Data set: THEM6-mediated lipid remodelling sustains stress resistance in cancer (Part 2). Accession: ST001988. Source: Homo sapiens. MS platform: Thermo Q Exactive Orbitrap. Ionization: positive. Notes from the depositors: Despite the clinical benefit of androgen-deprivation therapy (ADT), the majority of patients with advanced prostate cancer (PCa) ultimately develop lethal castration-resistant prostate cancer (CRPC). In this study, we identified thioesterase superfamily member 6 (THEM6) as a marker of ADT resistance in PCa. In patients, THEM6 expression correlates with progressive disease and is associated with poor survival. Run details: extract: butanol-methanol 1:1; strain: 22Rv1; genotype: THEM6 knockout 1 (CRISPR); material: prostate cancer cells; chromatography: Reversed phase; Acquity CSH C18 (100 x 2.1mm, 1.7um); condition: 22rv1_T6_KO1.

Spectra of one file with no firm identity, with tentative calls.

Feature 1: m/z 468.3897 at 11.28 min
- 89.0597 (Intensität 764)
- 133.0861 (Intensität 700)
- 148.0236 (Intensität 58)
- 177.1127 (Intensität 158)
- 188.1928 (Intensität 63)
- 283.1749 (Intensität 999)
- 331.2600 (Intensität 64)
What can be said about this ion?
C24H54NO7+; most likely C24H50O7 as [M+NH4]+. No structure assigned. Class: Organooxygen compounds.
Ranked candidates for C24H50O7 [M+NH4]+: Hexaethylene glycol monododecyl ether, CCCCCCCCCCCCOCCOCCOCCOCCOCCOCCO (0.15); CCCCCCCCCCC(C)OCCOCCOCCOCCOCCOCCO (in silico) (0.05); CCCCCCCC(CCCC)OCCOCCOCCOCCOCCOCCO (0.04); something else (0.76)

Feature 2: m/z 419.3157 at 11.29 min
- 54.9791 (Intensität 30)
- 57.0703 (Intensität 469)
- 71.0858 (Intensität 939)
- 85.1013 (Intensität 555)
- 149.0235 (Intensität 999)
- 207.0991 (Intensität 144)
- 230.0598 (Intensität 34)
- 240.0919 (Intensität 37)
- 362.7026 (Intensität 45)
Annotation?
Small ions: 85.1013 C6H13+, 71.0858 C5H11+, 57.0703 C4H9+. Ranked ion formulas (unconfirmed): C26H43O4+ (75% of fragment height). Top candidate: [M+H]+ of C26H42O4. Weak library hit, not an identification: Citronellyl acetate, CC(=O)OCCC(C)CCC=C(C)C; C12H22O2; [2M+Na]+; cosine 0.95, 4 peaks.

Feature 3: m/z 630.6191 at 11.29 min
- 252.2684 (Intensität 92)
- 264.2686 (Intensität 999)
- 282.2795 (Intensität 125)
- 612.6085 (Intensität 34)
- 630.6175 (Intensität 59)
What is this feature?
A weak lead: Cer 42:2;O2, C42H81NO3, [M+H-H2O]+.

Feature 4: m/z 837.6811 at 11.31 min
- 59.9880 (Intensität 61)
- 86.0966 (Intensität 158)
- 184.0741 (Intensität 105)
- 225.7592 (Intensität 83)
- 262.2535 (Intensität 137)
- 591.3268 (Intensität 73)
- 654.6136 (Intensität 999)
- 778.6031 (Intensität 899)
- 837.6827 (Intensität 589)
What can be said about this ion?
C47H95N2NaO6P+; most likely C47H95N2O6P as [M+Na]+. No structure assigned.

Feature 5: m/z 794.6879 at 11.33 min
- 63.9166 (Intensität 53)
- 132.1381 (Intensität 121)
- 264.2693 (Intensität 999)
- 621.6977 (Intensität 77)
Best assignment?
Likely the lipid HexCer 42:1;O2 (C48H93NO8, [M+H-H2O]+).

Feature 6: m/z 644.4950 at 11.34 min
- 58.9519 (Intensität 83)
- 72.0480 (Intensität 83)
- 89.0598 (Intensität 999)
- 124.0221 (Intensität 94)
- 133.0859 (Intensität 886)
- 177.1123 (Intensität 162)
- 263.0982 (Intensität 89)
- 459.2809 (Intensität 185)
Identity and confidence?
C32H70NO11+; most likely C32H66O11 as [M+NH4]+. No structure assigned. Class: Organooxygen compounds.
Ranked candidates for C32H66O11 [M+NH4]+: CCCCCCCCCCCCOCCOCCOCCOCCOCCOCCOCCOCCOCCOCCO (0.37); CC(C)CC(C)CC(CC(C)C)OCCOCCOCCOCCOCCOCCOCCOCCOCCOCCO (0.06); CCCCCCCCCCC(C)OCCOCCOCCOCCOCCOCCOCCOCCOCCOCCO (in silico) (0.04); something else (0.53)

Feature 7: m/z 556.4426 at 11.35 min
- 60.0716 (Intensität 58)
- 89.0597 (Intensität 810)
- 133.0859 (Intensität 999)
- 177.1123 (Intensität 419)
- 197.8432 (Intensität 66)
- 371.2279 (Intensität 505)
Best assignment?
[M+NH4]+ of C28H58O9; probably Octaethylene glycol monododecyl ether, CCCCCCCCCCCCOCCOCCOCCOCCOCCOCCOCCOCCO or a near isomer.
Ranked candidates for C28H58O9 [M+NH4]+: Octaethylene glycol monododecyl ether, CCCCCCCCCCCCOCCOCCOCCOCCOCCOCCOCCOCCO (0.75); something else (0.25)

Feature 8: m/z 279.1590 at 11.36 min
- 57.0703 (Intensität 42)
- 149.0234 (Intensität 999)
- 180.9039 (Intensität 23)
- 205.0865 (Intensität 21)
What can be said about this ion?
C16H23O4+; most likely C16H22O4 as [M+H]+. No structure assigned. Class: Benzene and substituted derivatives.
Ranked candidates for C16H22O4 [M+H]+: Dibutyl phthalate, CCCCOC(=O)c1ccccc1C(=O)OCCCC (0.47); Octyl hydrogen phthalate, CCCCCCCCOC(=O)c1ccccc1C(=O)O (0.10); Diisobutyl phthalate, CC(C)COC(=O)c1ccccc1C(=O)OCC(C)C (0.07); Butyl isobutyl phthalate, CCCCOC(=O)c1ccccc1C(=O)OCC(C)C (0.06); something else (0.30)

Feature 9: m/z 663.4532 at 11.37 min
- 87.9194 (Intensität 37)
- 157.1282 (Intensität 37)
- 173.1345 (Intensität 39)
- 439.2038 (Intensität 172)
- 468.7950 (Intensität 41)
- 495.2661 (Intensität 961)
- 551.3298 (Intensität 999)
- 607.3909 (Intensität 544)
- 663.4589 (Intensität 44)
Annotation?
Neutral losses: C4H8 to 607.3909. [M+H]+ of C42H63O4P, probably Tris(2,4-di-tert-butylphenyl)phosphate, CC(C)(C)c1ccc(OP(=O)(Oc2ccc(C(C)(C)C)cc2C(C)(C)C)Oc2ccc(C(C)(C)C)cc2C(C)(C)C)c(C(C)(C)C)c1. Class: Organic phosphoric acids and derivatives.
Ranked candidates for C42H63O4P [M+H]+: Tris(2,4-di-tert-butylphenyl)phosphate, CC(C)(C)c1ccc(OP(=O)(Oc2ccc(C(C)(C)C)cc2C(C)(C)C)Oc2ccc(C(C)(C)C)cc2C(C)(C)C)c(C(C)(C)C)c1 (0.80); tris(3,5-ditert-butylphenyl) phosphate, CC(C)(C)c1cc(OP(=O)(Oc2cc(C(C)(C)C)cc(C(C)(C)C)c2)Oc2cc(C(C)(C)C)cc(C(C)(C)C)c2)cc(C(C)(C)C)c1 (0.04); something else (0.16)

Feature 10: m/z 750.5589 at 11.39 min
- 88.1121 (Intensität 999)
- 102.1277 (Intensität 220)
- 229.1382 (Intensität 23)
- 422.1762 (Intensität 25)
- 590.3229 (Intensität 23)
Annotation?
Small ions: 102.1277 C6H16N+, 88.1121 C5H14N+.

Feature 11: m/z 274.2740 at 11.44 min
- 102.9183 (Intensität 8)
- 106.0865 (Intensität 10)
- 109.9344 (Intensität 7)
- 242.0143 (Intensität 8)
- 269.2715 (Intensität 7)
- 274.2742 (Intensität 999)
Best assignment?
Composition C16H36NO2+; not identified further.

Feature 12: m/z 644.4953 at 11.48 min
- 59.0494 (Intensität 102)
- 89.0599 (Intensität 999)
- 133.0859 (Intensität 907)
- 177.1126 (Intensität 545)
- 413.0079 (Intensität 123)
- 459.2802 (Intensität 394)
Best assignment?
C32H70NO11+; most likely C32H66O11 as [M+NH4]+. No structure assigned. Class: Organooxygen compounds.
Ranked candidates for C32H66O11 [M+NH4]+: CCCCCCCCCCCCOCCOCCOCCOCCOCCOCCOCCOCCOCCOCCO (0.37); CC(C)CC(C)CC(CC(C)C)OCCOCCOCCOCCOCCOCCOCCOCCOCCOCCO (0.06); CCCCCCCCCCC(C)OCCOCCOCCOCCOCCOCCOCCOCCOCCOCCO (in silico) (0.04); something else (0.53)

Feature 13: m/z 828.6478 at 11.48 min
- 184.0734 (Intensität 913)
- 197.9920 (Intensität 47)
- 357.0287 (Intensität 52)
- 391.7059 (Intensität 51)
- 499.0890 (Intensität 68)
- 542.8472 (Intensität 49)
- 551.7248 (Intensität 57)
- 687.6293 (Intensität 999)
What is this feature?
Neutral losses: C2H8NO4P to 687.6293. Tentative composition C47H91NO8P+.

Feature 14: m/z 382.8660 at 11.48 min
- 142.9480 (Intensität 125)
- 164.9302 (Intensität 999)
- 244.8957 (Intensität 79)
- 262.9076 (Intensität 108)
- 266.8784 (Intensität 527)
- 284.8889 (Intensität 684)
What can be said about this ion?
Reads as inorganic or metal-containing ion.

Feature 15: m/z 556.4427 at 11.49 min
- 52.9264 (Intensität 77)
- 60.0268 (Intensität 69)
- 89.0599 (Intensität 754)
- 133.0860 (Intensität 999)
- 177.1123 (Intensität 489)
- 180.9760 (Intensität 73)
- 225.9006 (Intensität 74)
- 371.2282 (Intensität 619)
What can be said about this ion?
[M+NH4]+ of C28H58O9; probably Octaethylene glycol monododecyl ether, CCCCCCCCCCCCOCCOCCOCCOCCOCCOCCOCCOCCO or a near isomer. Class: Organooxygen compounds.
Ranked candidates for C28H58O9 [M+NH4]+: Octaethylene glycol monododecyl ether, CCCCCCCCCCCCOCCOCCOCCOCCOCCOCCOCCOCCO (0.75); something else (0.25)

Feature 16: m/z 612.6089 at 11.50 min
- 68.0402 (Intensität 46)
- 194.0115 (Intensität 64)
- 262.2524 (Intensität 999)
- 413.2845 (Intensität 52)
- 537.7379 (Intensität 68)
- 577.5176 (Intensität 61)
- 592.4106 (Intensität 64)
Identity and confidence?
A weak lead: Cer 42:2;O2, C42H81NO3, [M+H-2H2O]+. Another ion of the same compound would help confirm this.

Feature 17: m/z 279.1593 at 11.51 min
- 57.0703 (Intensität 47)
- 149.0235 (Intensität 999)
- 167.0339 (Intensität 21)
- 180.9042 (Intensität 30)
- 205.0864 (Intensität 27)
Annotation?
C16H23O4+; most likely C16H22O4 as [M+H]+. No structure assigned. Class: Benzene and substituted derivatives.
Ranked candidates for C16H22O4 [M+H]+: Dibutyl phthalate, CCCCOC(=O)c1ccccc1C(=O)OCCCC (0.30); Octyl hydrogen phthalate, CCCCCCCCOC(=O)c1ccccc1C(=O)O (0.10); Diisobutyl phthalate, CC(C)COC(=O)c1ccccc1C(=O)OCC(C)C (0.10); Butyl isobutyl phthalate, CCCCOC(=O)c1ccccc1C(=O)OCC(C)C (0.05); something else (0.45)

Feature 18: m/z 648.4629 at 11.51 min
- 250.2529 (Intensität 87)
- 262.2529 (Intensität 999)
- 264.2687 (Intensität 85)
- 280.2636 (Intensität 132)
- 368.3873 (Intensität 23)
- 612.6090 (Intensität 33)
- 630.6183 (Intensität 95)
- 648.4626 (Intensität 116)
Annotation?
Composition C42H64O3P+; not identified further. The selected precursor is its M+1 isotope peak.

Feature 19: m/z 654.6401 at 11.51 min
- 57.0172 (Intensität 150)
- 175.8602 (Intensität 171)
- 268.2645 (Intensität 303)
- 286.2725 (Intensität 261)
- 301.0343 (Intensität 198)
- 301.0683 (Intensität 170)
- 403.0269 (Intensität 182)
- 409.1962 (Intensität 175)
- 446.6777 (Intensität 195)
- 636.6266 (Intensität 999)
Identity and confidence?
A weak lead: Cer 41:0;O3, C41H83NO4, [M+H]+.
